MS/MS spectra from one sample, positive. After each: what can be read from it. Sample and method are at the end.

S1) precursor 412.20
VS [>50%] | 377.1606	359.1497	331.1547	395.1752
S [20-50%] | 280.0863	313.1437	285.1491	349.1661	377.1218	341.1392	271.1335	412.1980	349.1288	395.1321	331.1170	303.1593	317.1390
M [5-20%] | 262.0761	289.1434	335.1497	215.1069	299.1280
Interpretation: No confident formula. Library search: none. Elutes at 5.2 min.

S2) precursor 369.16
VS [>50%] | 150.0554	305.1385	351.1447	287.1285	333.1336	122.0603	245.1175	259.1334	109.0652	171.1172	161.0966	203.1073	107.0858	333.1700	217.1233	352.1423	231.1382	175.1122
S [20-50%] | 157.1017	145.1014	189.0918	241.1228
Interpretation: Reads as calcium adduct ion (CaC12H31N3O5S+). Elutes at 5.2 min.

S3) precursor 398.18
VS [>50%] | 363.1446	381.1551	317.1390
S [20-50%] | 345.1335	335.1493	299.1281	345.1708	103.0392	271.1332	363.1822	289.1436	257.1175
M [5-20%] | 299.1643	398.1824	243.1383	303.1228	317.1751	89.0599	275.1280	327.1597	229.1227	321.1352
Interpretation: Fragments with one fitting formula: 103.0392 C4H7O3+, 89.0599 C4H9O2+. Often a marker: 89.0599 (polyethylene glycol unit); isomers are possible. No confident formula. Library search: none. Elutes at 5.2 min.

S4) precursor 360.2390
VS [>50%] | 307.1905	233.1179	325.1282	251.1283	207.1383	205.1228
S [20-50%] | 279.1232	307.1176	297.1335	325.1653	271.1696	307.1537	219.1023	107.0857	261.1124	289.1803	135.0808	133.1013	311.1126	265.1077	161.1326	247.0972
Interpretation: Fragments with one fitting formula: 135.0808 C9H11O+, 133.1013 C10H13+, 107.0857 C8H11+. No confident formula. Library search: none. Elutes at 5.3 min.

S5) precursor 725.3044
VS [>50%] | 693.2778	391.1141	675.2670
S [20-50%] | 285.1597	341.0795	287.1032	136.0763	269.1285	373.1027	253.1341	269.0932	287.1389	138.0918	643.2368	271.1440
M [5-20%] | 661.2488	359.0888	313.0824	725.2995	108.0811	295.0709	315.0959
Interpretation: Fragments with one fitting formula: 138.0918 C8H12NO+, 136.0763 C8H10NO+, 108.0811 C7H10N+. Often a marker: 136.0763 (tyrosine immonium); isomers are possible. No confident formula. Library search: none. Elutes at 5.2 min.

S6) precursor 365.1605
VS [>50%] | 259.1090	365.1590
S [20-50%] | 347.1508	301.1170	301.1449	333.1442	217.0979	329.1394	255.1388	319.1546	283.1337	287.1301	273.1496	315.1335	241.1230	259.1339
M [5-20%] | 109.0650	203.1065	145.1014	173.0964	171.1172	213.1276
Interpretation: Fragments with one fitting formula: 171.1172 C13H15+, 145.1014 C11H13+, 109.0650 C7H9O+. No confident formula. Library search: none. Elutes at 5.3 min.

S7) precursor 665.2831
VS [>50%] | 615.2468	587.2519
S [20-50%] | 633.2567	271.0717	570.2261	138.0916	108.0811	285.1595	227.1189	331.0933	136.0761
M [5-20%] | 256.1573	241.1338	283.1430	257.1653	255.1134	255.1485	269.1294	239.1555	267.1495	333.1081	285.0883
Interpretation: Fragments with one fitting formula: 138.0916 C8H12NO+, 136.0761 C8H10NO+, 108.0811 C7H10N+. Often a marker: 136.0761 (tyrosine immonium); isomers are possible. No confident formula. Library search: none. Elutes at 5.3 min.

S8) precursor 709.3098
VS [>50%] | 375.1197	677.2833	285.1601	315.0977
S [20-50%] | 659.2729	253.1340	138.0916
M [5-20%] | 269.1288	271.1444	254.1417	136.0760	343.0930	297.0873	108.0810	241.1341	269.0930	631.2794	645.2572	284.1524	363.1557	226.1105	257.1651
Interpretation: Fragments with one fitting formula: 138.0916 C8H12NO+, 136.0760 C8H10NO+, 108.0810 C7H10N+. No confident formula. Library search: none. Elutes at 5.2 min.

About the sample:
Source given for the study: environmental samples
Mass spectrometer: Q Exactive
Extract: solid-phase extraction (PPL)
Setting: coral reef, Moorea
Material: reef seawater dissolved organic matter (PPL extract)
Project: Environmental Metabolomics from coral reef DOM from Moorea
